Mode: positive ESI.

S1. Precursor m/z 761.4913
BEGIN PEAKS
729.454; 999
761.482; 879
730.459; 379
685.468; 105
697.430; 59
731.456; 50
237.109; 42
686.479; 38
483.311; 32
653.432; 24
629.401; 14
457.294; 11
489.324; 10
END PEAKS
Ion formula probably C41H70NaO11+. Retention 5.2 min.
Peak assignments: 237.109 C11H18NaO4+; 729.454 C40H66NaO10+ loss of CH4O; 761.482 precursor

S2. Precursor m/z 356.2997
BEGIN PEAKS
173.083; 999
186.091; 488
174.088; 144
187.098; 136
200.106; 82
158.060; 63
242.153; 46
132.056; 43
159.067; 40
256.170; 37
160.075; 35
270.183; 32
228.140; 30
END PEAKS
Tentatively 1-methyl-2-tetradecylquinolin-4-one, CCCCCCCCCCCCCCc1cc(=O)c2ccccc2n1C or a related isomer (C24H37NO, [M+H]+). Retention 4.7 min.
Chance of each structure for C24H37NO [M+H]+: 1-methyl-2-tetradecylquinolin-4-one, CCCCCCCCCCCCCCc1cc(=O)c2ccccc2n1C (0.57); not listed (0.43)
Peak assignments: 158.060 C10H8NO+; 186.091 C12H12NO+; 200.106 C13H14NO+; 242.153 C16H20NO+

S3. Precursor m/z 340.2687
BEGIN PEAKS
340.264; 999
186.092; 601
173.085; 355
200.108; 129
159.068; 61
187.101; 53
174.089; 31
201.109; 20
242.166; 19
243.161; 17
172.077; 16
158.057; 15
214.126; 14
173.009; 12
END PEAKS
Ion C23H34NO+, likely [M+H]+ of C23H33NO; structure open. Retention 4.3 min.
Chance of each structure for C23H33NO [M+H]+: 1-methyl-2-[(Z)-tridec-7-enyl]quinolin-4-one, CCCCCC=CCCCCCCc1cc(=O)c2ccccc2n1C (0.30); not listed (0.70)
Peak assignments: 186.092 C12H12NO+; 200.108 C13H14NO+; 340.264 precursor

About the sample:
Mass spectrometer: Maxis II HD Bruker q-TOF
Study design: A spectral library of natural product standards from the NIH NGC collection, analysed by untargeted LC-MS/MS in positive ionization mode. Each run is a pooled well of pure compounds from a 96-well plate, so there are no experimental groups to compare.
Run details: material: 4-[3-(4-hydroxyphenyl)propyl]-3-methoxyphenol; run type: standard
Study: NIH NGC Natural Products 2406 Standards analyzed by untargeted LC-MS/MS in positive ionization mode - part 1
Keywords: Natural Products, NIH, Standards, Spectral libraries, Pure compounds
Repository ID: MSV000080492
